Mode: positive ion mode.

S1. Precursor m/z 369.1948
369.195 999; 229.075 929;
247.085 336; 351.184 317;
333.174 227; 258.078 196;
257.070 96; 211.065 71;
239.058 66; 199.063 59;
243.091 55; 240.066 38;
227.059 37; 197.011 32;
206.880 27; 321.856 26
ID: Likely metal adduct ion. Elutes at 6.8 min.

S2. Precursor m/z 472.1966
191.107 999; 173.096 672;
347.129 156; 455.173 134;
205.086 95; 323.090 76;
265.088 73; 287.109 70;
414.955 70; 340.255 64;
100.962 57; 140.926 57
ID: Ion C25H30NO8+, likely [M+NH4]+ of C25H26O8; structure open. Elutes at 7.4 min.
Candidates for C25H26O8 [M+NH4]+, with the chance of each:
  Aspernolide K, COC(=O)C1(Cc2ccc3c(c2)CC(O)C(C)(C)O3)OC(=O)C(OC)=C1c1ccc(O)cc1 (0.09)
  COC(=O)C1(Cc2ccc(O)c(CC3OC3(C)C)c2)OC(=O)C(OC)=C1c1ccc(O)cc1 (in silico) (0.03)
  other (0.88)
Assigned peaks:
  m/z 173.096 C12H13O+
  m/z 191.107 C12H15O2+
  m/z 205.086 C12H13O3+
  m/z 323.090 C19H15O5+ loss of C6H15NO3
  m/z 347.129 C22H19O4+ loss of C3H11NO4

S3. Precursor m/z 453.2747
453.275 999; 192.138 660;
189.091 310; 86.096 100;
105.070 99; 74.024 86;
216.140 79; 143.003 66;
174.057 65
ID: Ion formula probably C27H37N2O4+. Elutes at 7.3 min.
Candidates, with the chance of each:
  CCCCN1C(=O)CCC(C(=O)NCc2ccccc2COCC)C1c1ccccc1OC as [M+H]+ (0.16)
  CCOCCN1C(=O)N(CCOCC)C(Cc2ccccc2)C(O)C(O)C1Cc1ccccc1 as [M+H-H2O]+ (0.10)
  CCCCN1C(=O)CCC(C(=O)NCc2ccc(COCC)cc2)C1c1ccccc1OC as [M+H]+ (0.07)
  CCCCN1C(=O)CCC(C(=O)NCc2ccccc2OC(C)C)C1c1ccccc1OC as [M+H]+ (0.05)
  CCCCN1C(=O)CCC(C(=O)NCCCc2ccc(OC)cc2)C1c1ccccc1OC as [M+H]+ (0.04)
  other (0.58)
Assigned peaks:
  m/z 74.024 C2H4NO2+
  m/z 86.096 C5H12N+
  m/z 105.070 C8H9+
  m/z 189.091 C12H13O2+
  m/z 192.138 C12H18NO+
  m/z 453.275 C27H37N2O4+ precursor

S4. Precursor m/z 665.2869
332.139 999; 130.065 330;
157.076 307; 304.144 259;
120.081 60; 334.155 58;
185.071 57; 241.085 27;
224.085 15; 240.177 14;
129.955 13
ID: [M+H]+ of C40H36N6O4; a weak lead is Asperflocin, O=C1NC(Cc2ccccc2)C(=O)N2C1CC1(C34CC5C(=O)NC(Cc6ccccc6)C(=O)N5C3Nc3ccccc34)c3ccccc3NC21 or something close to it. Likely class: Indoles and derivatives. Elutes at 7.5 min.
Candidates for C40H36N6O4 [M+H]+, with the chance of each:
  Asperflocin, O=C1NC(Cc2ccccc2)C(=O)N2C1CC1(C34CC5C(=O)NC(Cc6ccccc6)C(=O)N5C3Nc3ccccc34)c3ccccc3NC21 (0.58)
  Asperazine A, O=C1NC(Cc2cn(C34CC5C(=O)NC(Cc6ccccc6)C(=O)N5C3Nc3ccccc34)c3ccccc23)C(=O)NC1Cc1ccccc1 (0.06)
  other (0.36)
Assigned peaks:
  m/z 120.081 C8H10N+
  m/z 130.065 C9H8N+
  m/z 157.076 C10H9N2+
  m/z 185.071 C11H9N2O+
  m/z 304.144 C19H18N3O+
  m/z 332.139 C20H18N3O2+
  m/z 334.155 C20H20N3O2+

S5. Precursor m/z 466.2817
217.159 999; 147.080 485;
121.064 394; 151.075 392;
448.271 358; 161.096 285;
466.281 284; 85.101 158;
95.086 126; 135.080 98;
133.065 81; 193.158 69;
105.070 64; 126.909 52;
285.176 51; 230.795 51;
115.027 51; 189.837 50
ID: Losses from the precursor: H2O to 448.271. Small ions: 135.080 C9H11O+, 121.064 C8H9O+, 105.070 C8H9+, 95.086 C7H11+, 85.101 C6H13+. No confident formula. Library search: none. Elutes at 7.2 min.

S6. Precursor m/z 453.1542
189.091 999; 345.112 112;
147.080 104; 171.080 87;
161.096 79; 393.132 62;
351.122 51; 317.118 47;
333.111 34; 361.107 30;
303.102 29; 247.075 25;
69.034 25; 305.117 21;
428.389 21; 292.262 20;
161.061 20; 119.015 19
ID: Ion C25H25O8+, likely [M+H]+ of C25H24O8; structure open. Elutes at 7.4 min.
Assigned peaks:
  m/z 147.080 C10H11O+
  m/z 161.096 C11H13O+
  m/z 171.080 C12H11O+
  m/z 189.091 C12H13O2+
  m/z 317.118 C21H17O3+ loss of C4H8O5
  m/z 345.112 C22H17O4+ loss of C3H8O4
  m/z 351.122 C21H19O5+ loss of C4H6O3
  m/z 393.132 C23H21O6+ loss of C2H4O2

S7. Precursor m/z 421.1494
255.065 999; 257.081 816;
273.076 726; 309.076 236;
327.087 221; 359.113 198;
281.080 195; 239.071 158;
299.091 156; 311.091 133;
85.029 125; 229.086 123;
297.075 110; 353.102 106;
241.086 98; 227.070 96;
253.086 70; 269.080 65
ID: [M+H]+ of C21H24O9; a weak lead is Chromomycinone, COC(C(=O)C(O)C(C)O)C1Cc2cc3cc(O)c(C)c(O)c3c(O)c2C(=O)C1O or something close to it. Elutes at 7.5 min.
Candidates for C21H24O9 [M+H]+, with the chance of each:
  Chromomycinone, COC(C(=O)C(O)C(C)O)C1Cc2cc3cc(O)c(C)c(O)c3c(O)c2C(=O)C1O (0.32)
  Mensacarcin, COc1cccc2c1C(OC)C13OC1(C2=O)C(O)C(C)C(O)(C(=O)C1OC1C)C3O (0.03)
  other (0.65)
Assigned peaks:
  m/z 85.029 C4H5O2+
  m/z 227.070 C14H11O3+ loss of C7H14O6
  m/z 229.086 C14H13O3+ loss of C7H12O6
  m/z 239.071 C15H11O3+ loss of C6H14O6
  m/z 241.086 C15H13O3+ loss of C6H12O6
  m/z 253.086 C16H13O3+ loss of C5H12O6
  m/z 255.065 C15H11O4+ loss of C6H14O5
  m/z 257.081 C15H13O4+ loss of C6H12O5
  m/z 269.080 C16H13O4+ loss of C5H12O5
  m/z 273.076 C15H13O5+ loss of C6H12O4
  m/z 299.091 C17H15O5+ loss of C4H10O4
  m/z 309.076 C18H13O5+ loss of C3H12O4
  m/z 311.091 C18H15O5+ loss of C3H10O4
  m/z 327.087 C18H15O6+ loss of C3H10O3
  m/z 353.102 C20H17O6+ loss of CH8O3
  m/z 359.113 C19H19O7+ loss of C2H6O2

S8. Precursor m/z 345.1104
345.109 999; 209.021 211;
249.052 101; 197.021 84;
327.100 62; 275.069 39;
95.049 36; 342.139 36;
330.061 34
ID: Losses from the precursor: H2O to 327.100. Small ions: 95.049 C6H7O+. Formula candidates: C20H18NaO4+, score 0.12. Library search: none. Elutes at 7.7 min.

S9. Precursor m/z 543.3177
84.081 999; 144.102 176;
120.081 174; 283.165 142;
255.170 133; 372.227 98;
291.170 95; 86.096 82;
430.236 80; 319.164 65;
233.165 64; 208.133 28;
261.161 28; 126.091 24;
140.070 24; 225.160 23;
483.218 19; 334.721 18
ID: [M+H]+ of C29H42N4O6; a weak lead is CCC(C)C1NC(=O)C(Cc2ccccc2)NC(=O)C(CCCCCC(=O)O)NC(=O)C2CCCCN2C1=O or something close to it. Likely class: Carboxylic acids and derivatives. Elutes at 7.3 min.
Candidates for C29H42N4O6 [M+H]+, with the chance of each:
  CCC(C)C1NC(=O)C(Cc2ccccc2)NC(=O)C(CCCCCC(=O)O)NC(=O)C2CCCCN2C1=O (0.56)
  other (0.44)
Assigned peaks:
  m/z 84.081 C5H10N+
  m/z 86.096 C5H12N+
  m/z 120.081 C8H10N+
  m/z 144.102 C7H14NO2+
  m/z 233.165 C14H21N2O+
  m/z 255.170 C13H23N2O3+
  m/z 283.165 C14H23N2O4+
  m/z 291.170 C16H23N2O3+
  m/z 319.164 C17H23N2O4+
  m/z 372.227 C21H30N3O3+ loss of C8H13NO3

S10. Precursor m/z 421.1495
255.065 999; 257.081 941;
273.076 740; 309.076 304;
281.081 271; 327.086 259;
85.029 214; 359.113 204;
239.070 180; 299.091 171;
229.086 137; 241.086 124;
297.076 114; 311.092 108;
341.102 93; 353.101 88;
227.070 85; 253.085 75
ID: [M+H]+ of C21H24O9; a weak lead is Chromomycinone, COC(C(=O)C(O)C(C)O)C1Cc2cc3cc(O)c(C)c(O)c3c(O)c2C(=O)C1O or something close to it. Elutes at 5.8 min.
Candidates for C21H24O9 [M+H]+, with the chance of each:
  Chromomycinone, COC(C(=O)C(O)C(C)O)C1Cc2cc3cc(O)c(C)c(O)c3c(O)c2C(=O)C1O (0.32)
  Mensacarcin, COc1cccc2c1C(OC)C13OC1(C2=O)C(O)C(C)C(O)(C(=O)C1OC1C)C3O (0.03)
  other (0.65)
Assigned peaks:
  m/z 85.029 C4H5O2+
  m/z 227.070 C14H11O3+ loss of C7H14O6
  m/z 229.086 C14H13O3+ loss of C7H12O6
  m/z 239.070 C15H11O3+ loss of C6H14O6
  m/z 241.086 C15H13O3+ loss of C6H12O6
  m/z 255.065 C15H11O4+ loss of C6H14O5
  m/z 257.081 C15H13O4+ loss of C6H12O5
  m/z 273.076 C15H13O5+ loss of C6H12O4
  m/z 299.091 C17H15O5+ loss of C4H10O4
  m/z 309.076 C18H13O5+ loss of C3H12O4
  m/z 311.092 C18H15O5+ loss of C3H10O4
  m/z 327.086 C18H15O6+ loss of C3H10O3
  m/z 341.102 C19H17O6+ loss of C2H8O3
  m/z 353.101 C20H17O6+ loss of CH8O3
  m/z 359.113 C19H19O7+ loss of C2H6O2

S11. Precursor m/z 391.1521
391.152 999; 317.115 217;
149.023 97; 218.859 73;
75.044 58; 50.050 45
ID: Ion formula probably C22H24NaO5+. Elutes at 7.1 min.
Assigned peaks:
  m/z 75.044 C3H7O2+
  m/z 149.023 C8H5O3+
  m/z 317.115 C19H18NaO3+ loss of C3H6O2
  m/z 391.152 C22H24NaO5+ precursor

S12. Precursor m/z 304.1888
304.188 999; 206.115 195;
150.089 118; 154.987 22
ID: Ion C16H27NNaO3+, likely [M+Na]+ of C16H27NO3; structure open. Elutes at 6.5 min.
Assigned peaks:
  m/z 150.089 C7H13NNaO+ loss of C9H14O2
  m/z 206.115 C10H17NNaO2+ loss of C6H10O
  m/z 304.188 C16H27NNaO3+ precursor

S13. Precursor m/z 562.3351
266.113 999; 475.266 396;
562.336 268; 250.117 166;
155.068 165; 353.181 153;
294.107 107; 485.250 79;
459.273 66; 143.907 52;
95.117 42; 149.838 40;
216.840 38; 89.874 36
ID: Formula candidates: C29H49NNaO8+, score 0.40. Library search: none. Elutes at 5.9 min.

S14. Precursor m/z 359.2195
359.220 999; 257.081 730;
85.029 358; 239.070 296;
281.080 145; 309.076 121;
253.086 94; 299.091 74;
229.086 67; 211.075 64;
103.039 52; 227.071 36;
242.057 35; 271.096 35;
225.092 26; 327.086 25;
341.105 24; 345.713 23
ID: Ion formula probably C20H32NaO4+. Another ion of the same compound would help confirm this. Elutes at 5.9 min.

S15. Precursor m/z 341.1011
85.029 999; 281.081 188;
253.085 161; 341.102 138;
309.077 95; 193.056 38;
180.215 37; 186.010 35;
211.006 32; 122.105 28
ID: Ion formula probably C19H17O6+. Elutes at 5.8 min.
Assigned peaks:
  m/z 85.029 C4H5O2+
  m/z 281.081 C17H13O4+ loss of C2H4O2
  m/z 309.077 C18H13O5+ loss of CH4O
  m/z 341.102 C19H17O6+ precursor

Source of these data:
Instrument: Q Exactive
Preparation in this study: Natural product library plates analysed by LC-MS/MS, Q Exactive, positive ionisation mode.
Method: Q Exactive, positive mode
Material: natural product library plate
Title: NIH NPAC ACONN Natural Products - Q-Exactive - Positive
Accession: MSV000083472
